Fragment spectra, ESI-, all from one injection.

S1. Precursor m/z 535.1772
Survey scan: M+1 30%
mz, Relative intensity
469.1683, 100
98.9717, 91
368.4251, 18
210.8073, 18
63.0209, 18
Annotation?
Unknown. RT 877 s. CE 30.

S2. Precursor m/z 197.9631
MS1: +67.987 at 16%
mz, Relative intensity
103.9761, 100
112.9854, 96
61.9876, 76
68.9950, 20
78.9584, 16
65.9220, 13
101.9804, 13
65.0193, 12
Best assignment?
Reads as inorganic or metal-containing ion. Confidence 0.80. RT 877 s. CE 30.

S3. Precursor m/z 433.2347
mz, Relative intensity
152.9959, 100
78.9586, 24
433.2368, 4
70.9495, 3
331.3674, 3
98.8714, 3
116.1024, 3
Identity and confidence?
No confident match or formula. RT 903 s. CE 30.

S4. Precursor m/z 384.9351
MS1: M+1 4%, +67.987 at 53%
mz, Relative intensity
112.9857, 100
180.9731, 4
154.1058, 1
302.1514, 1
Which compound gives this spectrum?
Likely salt cluster ion: C6H6O12Na5-. Confidence 0.85. RT 891 s. CE 30.

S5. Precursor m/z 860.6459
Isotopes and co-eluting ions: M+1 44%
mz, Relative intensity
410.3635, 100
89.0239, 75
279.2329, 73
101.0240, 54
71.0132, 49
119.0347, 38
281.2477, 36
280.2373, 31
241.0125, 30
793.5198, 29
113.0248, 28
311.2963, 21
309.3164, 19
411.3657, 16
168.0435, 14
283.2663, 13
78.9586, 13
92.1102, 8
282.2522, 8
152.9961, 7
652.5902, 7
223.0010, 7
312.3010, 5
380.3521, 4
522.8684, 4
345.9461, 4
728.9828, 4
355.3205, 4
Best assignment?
Fragments with one fitting formula: 119.0347 C4H7O4-, 101.0240 C4H5O3-, 89.0239 C3H5O3-. RT 886 s. CE 30.

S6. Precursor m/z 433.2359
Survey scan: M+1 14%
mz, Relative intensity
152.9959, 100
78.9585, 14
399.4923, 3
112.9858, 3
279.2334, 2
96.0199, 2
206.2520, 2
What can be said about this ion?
No confident match or formula. RT 892 s. CE 30.

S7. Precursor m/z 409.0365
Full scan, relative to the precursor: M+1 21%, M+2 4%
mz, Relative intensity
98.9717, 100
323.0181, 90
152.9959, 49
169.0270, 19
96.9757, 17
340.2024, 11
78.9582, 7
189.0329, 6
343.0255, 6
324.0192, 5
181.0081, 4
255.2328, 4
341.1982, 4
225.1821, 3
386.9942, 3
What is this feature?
Not annotated. RT 878 s. CE 30.

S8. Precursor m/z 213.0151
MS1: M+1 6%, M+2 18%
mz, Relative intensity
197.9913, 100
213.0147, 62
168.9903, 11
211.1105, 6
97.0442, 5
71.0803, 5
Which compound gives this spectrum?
Unknown. RT 875 s. CE 30.

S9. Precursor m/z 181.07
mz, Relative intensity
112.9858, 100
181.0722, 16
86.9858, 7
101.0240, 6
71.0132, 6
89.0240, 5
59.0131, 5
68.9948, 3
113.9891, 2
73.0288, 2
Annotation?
Fragments with one fitting formula: 89.0240 C3H5O3-. The spectrum may be mixed. RT 899 s. CE 30.

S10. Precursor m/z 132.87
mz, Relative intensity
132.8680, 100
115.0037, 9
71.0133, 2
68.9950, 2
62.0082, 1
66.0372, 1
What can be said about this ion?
Unknown. RT 900 s. CE 30.

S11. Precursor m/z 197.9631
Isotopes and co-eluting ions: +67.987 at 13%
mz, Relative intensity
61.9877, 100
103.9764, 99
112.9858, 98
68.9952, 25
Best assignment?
Likely salt cluster ion: C2NO5F3Na-. Confidence 0.97. RT 888 s. CE 30.

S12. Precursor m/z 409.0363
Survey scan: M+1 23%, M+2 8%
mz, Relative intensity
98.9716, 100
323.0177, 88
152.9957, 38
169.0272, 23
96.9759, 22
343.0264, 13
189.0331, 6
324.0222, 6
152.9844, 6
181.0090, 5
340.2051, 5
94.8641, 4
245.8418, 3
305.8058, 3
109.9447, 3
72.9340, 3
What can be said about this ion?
Unassigned. RT 889 s. CE 30.

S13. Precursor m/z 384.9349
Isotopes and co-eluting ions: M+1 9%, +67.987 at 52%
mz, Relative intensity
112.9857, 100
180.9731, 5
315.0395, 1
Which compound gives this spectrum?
Likely salt cluster ion: C6O6F9Na2-. A better scan would help confirm this. Confidence 0.82. RT 903 s. CE 30.

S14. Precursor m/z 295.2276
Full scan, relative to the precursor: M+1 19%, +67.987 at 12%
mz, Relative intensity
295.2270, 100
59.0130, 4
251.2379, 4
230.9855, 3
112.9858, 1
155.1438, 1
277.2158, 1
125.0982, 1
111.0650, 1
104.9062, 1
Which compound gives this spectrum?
Fragments with one fitting formula: 155.1438 C10H19O-. RT 889 s. CE 30.

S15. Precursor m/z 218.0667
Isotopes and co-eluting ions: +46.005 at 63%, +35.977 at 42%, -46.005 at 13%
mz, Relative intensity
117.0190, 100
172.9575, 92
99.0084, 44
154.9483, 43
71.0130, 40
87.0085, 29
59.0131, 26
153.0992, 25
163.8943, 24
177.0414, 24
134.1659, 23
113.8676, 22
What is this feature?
Fragments with one fitting formula: 117.0190 C4H5O4-, 99.0084 C4H3O3-, 87.0085 C3H3O3-. RT 892 s. CE 30.

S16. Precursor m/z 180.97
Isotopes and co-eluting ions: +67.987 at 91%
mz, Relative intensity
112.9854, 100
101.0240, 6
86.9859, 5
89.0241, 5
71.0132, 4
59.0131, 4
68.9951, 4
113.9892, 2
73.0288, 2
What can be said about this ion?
Reads as inorganic or metal-containing ion. Confidence 0.80. RT 894 s. CE 30.

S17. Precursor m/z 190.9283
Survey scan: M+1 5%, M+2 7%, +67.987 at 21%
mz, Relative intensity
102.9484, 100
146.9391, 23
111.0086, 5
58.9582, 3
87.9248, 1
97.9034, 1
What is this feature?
Reads as inorganic or metal-containing ion. Confidence 0.80. RT 895 s. CE 30.

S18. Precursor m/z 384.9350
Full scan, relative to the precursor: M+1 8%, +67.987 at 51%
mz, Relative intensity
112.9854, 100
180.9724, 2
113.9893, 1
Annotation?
Likely salt cluster ion: C6O6F9Na2-. Confidence 0.83. RT 880 s. CE 30.

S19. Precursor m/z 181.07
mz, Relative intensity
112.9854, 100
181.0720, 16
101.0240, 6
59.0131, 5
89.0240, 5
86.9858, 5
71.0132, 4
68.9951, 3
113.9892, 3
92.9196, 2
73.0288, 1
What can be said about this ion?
Fragments with one fitting formula: 89.0240 C3H5O3-. The spectrum may be mixed. RT 887 s. CE 30.

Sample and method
Organism: Zea mays
Instrument: Thermo Q Exactive Orbitrap
Treatment: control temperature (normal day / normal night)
Time: 16 days after pollination
Material: Maize kernel
Method: negative mode
Run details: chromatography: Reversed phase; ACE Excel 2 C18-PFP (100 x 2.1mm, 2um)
Project: 2014 Biotron Experiment Metabolites
